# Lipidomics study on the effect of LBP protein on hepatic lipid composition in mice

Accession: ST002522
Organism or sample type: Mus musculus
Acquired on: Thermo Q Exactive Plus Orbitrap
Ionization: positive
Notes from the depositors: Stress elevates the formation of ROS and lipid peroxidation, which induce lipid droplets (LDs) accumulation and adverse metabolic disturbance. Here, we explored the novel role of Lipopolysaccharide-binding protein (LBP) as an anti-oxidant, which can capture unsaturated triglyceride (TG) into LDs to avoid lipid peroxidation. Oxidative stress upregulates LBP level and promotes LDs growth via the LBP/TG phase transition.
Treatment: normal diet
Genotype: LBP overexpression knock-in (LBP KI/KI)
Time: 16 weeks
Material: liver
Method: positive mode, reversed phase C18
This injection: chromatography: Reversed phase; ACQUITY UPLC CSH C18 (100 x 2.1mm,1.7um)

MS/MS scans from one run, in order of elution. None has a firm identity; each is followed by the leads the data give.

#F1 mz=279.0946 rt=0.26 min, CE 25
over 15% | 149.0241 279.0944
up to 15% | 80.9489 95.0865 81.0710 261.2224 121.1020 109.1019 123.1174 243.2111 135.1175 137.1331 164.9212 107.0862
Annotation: Best ion formula, uncertain: C18H16OP+. This spectrum alone may not be enough to confirm it. The spectrum may be mixed.

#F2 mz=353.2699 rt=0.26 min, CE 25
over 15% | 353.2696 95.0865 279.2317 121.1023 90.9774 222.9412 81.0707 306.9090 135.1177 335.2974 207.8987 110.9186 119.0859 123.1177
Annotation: Best ion formula, uncertain: C21H37O4+.

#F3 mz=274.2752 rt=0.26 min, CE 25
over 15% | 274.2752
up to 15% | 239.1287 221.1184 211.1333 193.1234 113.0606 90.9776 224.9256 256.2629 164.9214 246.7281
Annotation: Best ion formula, uncertain: C16H36NO2+.

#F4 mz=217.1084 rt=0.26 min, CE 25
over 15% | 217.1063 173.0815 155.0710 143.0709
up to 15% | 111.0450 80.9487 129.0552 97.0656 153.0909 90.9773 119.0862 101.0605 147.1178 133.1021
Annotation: Small ions: 147.1178 C11H15+, 111.0450 C6H7O2+, 101.0605 C5H9O2+, 97.0656 C6H9O+.

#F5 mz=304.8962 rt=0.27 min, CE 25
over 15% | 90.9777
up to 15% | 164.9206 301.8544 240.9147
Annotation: Reads as inorganic or metal-containing ion. A better scan would help confirm this. Confidence 0.78.

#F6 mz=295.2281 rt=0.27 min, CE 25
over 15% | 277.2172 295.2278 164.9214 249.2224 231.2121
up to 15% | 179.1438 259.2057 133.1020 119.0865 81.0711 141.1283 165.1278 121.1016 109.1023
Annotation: The ion is C18H31O3+.

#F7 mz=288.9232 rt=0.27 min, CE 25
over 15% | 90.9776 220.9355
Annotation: Reads as inorganic or metal-containing ion. Confidence 0.65.

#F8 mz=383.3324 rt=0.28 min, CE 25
over 15% | 383.3323 [precursor]
up to 15% | 81.0709 [C6H9+] 230.1184 247.2417 157.1019 [C12H13+] 365.3247 95.0863 [C7H11+] 109.1021 [C8H13+] 305.2488 163.1476 83.0863 [C6H11+] 164.9215 314.8474
Annotation: Ion C27H43O+, likely [M+H]+ of C27H42O; structure open. Likely class: Steroids and steroid derivatives. Confidence 0.79.
Candidates, with the chance of each: 51% 3,5-cholestadien-7-one, CC(C)CCCC(C)C1CCC2C3C(=O)C=C4C=CCCC4(C)C3CCC12C as [M+H]+ | 13% CC(C)CCCC(C)C1CCC2C3=CC=C4CC(=O)CCC4(C)C3CCC21C as [M+H]+ | 4% 7-Oxocholesterol, CC(C)CCCC(C)C1CCC2C3C(=O)C=C4CC(O)CCC4(C)C3CCC12C as [M+H-H2O]+ | 4% CC(C)CCCC(C)C1CCC2C3C(C=O)=C4C=CCCC4(C)C3CCC12C as [M+H]+ | 28% something else

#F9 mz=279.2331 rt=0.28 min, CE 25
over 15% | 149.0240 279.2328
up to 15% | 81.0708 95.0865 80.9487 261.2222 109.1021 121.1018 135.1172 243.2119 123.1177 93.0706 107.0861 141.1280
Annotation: The ion is C18H31O2+. The spectrum may be mixed.

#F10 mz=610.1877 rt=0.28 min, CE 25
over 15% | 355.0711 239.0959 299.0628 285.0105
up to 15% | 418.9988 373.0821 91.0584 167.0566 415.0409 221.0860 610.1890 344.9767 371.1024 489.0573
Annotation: Reads as siloxane background ion. Confidence 0.95.

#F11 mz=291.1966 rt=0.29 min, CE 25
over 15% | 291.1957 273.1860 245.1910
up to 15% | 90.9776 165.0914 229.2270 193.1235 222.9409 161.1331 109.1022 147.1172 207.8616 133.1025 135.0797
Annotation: Neutral losses: H2O to 273.1860, CH2O2 to 245.1910. Small ions: 133.1025 C10H13+, 109.1022 C8H13+.

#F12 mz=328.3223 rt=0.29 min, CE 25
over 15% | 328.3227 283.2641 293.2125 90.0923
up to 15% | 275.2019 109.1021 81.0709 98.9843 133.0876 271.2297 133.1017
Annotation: The ion is C20H42NO2+. The spectrum may be mixed.

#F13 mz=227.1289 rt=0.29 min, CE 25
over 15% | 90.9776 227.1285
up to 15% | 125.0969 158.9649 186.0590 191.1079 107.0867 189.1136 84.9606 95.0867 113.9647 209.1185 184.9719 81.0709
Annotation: Best ion formula, uncertain: C12H19O4+. May be an in-source fragment. Some main peaks are unassigned, so the spectrum may be mixed. The spectrum may be mixed.

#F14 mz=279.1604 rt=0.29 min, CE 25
over 15% | 149.0240 [C8H5O3+]
up to 15% | 95.0865 [C7H11+] 80.9488 81.0709 [C6H9+] 261.2223 109.1021 [C8H13+] 121.1019 [C9H13+] 123.1176 [C9H15+] 135.1176 [C10H15+] 107.0863 [C8H11+] 93.0706 243.2117 149.0969 137.1330
Annotation: Ion C16H23O4+, likely [M+H]+ of C16H22O4; structure open. Likely class: Benzene and substituted derivatives. Confidence 1.00. The spectrum may be mixed.
Candidates for C16H22O4 [M+H]+, with the chance of each: 20% Dibutyl phthalate, CCCCOC(=O)c1ccccc1C(=O)OCCCC | 9% Octyl hydrogen phthalate, CCCCCCCCOC(=O)c1ccccc1C(=O)O | 7% Diisobutyl phthalate, CC(C)COC(=O)c1ccccc1C(=O)OCC(C)C | 7% MEHP, CCCCC(CC)COC(=O)c1ccccc1C(=O)O | 4% Di-tert-butyl phthalate, CC(C)(C)OC(=O)c1ccccc1C(=O)OC(C)(C)C | 53% something else

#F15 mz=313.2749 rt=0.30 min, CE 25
over 15% | 313.2745 [precursor] 295.2277 271.2274 277.2168 95.0866 [C7H11+] 109.1022 [C8H13+] 81.0709 [C6H9+] 90.9776 83.0866 [C6H11+] 97.1020 [C7H13+] 123.1174 [C9H15+] 248.9011
up to 15% | 235.2066 [C16H27O+ (loss of C3H10O2)] 249.2220
Annotation: The ion is C19H37O3+. May be an in-source fragment. Confidence 0.99. The spectrum may be mixed.

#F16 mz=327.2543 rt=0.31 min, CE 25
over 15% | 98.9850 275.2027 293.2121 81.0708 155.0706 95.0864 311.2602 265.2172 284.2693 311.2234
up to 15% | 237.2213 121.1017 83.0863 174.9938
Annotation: Best ion formula, uncertain: C19H35O4+.

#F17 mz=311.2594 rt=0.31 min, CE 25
over 15% | 275.2018 293.2122 95.0867 [C7H11+] 164.9206 81.0709 [C6H9+] 109.1021 [C8H13+] 279.2337 [C18H31O2+ (loss of CH4O)] 121.1021 [C9H13+] 123.1179 [C9H15+] 311.2609 [precursor] 135.1183 [C10H15+] 141.1283 [C9H17O+] 93.0712 [C7H9+] 247.2079 [C17H27O+ (loss of C2H8O2)]
Annotation: Best ion formula, uncertain: C19H35O3+. May be an in-source fragment. Confidence 0.76. The spectrum may be mixed.

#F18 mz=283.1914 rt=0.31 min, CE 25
over 15% | 265.1805 247.1699 265.2163 89.0605 95.0863 [C7H11+] 109.1020 [C8H13+] 123.1175 [C9H15+] 81.0707 [C6H9+] 232.9289 133.0869 219.1758 [C15H23O+ (loss of CH2O2 + H2O)] 121.1021 [C9H13+] 283.1920 [precursor] 247.2066
Annotation: The ion is C16H27O4+. Confidence 0.99. The spectrum may be mixed.

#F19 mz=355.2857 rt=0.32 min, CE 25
over 15% | 355.2869 [precursor] 308.9011 95.0863 [C7H11+] 81.0709 [C6H9+] 97.1022 [C7H13+] 109.1022 [C8H13+] 83.0863 [C6H11+] 123.1176 [C9H15+] 263.2373 299.2596 [C18H35O3+ (loss of C3H4O)] 245.2290 [C18H29+]
up to 15% | 155.1438 [C10H19O+] 111.1174 [C8H15+] 121.1017 [C9H13+]
Annotation: The ion is C21H39O4+. Confidence 0.99.

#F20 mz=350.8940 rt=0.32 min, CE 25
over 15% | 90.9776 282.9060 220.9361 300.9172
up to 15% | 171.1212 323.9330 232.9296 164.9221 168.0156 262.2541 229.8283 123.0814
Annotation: Reads as inorganic or metal-containing ion. Confidence 0.80.

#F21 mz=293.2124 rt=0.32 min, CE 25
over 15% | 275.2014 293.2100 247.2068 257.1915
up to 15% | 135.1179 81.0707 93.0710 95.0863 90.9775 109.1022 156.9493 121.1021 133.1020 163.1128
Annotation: Neutral losses: 2 H2O to 257.1915, CH2O2 to 247.2068. Small ions: 163.1128 C11H15O+, 135.1179 C10H15+, 133.1020 C10H13+, 121.1021 C9H13+, 109.1022 C8H13+, 95.0863 C7H11+, 93.0710 C7H9+, 81.0707 C6H9+.

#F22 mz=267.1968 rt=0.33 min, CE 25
over 15% | 267.1969 [precursor] 249.1856 81.0709 [C6H9+] 95.0866 [C7H11+] 221.1916 [C15H25O+ (loss of CH2O2)] 239.2020 [C15H27O2+ (loss of CO)] 109.1019 [C8H13+] 203.1806 [C15H23+ (loss of CH2O2 + H2O)] 133.1022 [C10H13+]
up to 15% | 123.0814 [C8H11O+] 249.1552 147.1178 [C11H15+] 137.0969 [C9H13O+] 151.1136 [C10H15O+]
Annotation: The ion is C16H27O3+. Confidence 1.00.

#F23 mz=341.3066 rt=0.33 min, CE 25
over 15% | 299.2595 [C18H35O3+ (loss of C3H6)] 95.0861 [C7H11+] 97.1017 [C7H13+] 263.2381 [C18H31O+ (loss of C3H10O2)] 341.3065 [precursor] 83.0861 [C6H11+] 81.0706 [C6H9+] 281.2484 245.2282 [C18H29+ (loss of C3H12O3)] 109.1020 [C8H13+] 267.1960 123.1172 [C9H15+] 305.2474 111.1174 [C8H15+]
Annotation: Ion C21H41O3+, likely [M+H]+ of C21H40O3; structure open. Confidence 0.81.

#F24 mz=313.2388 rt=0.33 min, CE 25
over 15% | 295.2280 271.2272 277.2172 95.0864 [C7H11+] 81.0709 [C6H9+] 83.0864 [C6H11+] 248.9008 109.1017 [C8H13+] 97.1022 [C7H13+] 90.9778 85.1023 [C6H13+] 249.2224 [C17H29O+ (loss of CH2O2 + H2O)] 123.1178 [C9H15+] 135.1177 [C10H15+]
Annotation: The ion is C18H33O4+. Confidence 1.00. The spectrum may be mixed.

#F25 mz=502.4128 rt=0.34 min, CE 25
over 15% | 467.3788 313.2753 [C19H37O3+] 229.1447 [C12H21O4+] 109.1024 [C8H13+] 173.1184 [C9H17O3+]
up to 15% | 155.1079 [C9H15O2+] 372.2007 220.9339 106.1413 229.1082 [C11H17O5+]
Annotation: The ion is C28H56NO6+. Likely class: Glycerolipids. Confidence 1.00.

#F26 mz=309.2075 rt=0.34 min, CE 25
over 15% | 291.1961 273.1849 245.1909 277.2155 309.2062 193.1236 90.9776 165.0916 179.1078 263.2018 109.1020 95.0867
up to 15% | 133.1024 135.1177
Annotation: The ion is C18H29O4+.

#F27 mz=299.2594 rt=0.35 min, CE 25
over 15% | 95.0867 [C7H11+] 257.1765 245.2275 [C18H29+ (loss of 3 H2O)] 109.1020 [C8H13+] 97.1020 [C7H13+] 81.0709 [C6H9+] 83.0865 [C6H11+] 133.1021 [C10H13+] 263.2381 [C18H31O+ (loss of 2 H2O)] 141.1284 [C9H17O+] 228.0885 155.1441 [C10H19O+] 123.1174 [C9H15+] 111.1176 [C8H15+]
Annotation: Ion C18H35O3+, likely [M+H]+ of C18H34O3; structure open. Confidence 0.77.
Candidates for C18H34O3 [M+H]+, with the chance of each: 11% FA 18:1+1O, CCCCCCCCC1OC1CCCCCCCC(=O)O | 5% 10-Oxooctadecanoic acid, CCCCCCCCC(=O)CCCCCCCCC(=O)O | 4% 12-Oxooctadecanoic acid, CCCCCCC(=O)CCCCCCCCCCC(=O)O | 80% something else

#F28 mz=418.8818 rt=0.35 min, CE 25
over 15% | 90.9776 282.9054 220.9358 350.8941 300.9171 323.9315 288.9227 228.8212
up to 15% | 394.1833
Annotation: Reads as inorganic or metal-containing ion. Confidence 0.80.

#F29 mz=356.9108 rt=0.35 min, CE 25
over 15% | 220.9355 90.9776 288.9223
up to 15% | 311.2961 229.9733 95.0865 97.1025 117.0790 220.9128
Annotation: Small ions: 97.1025 C7H13+, 95.0865 C7H11+.
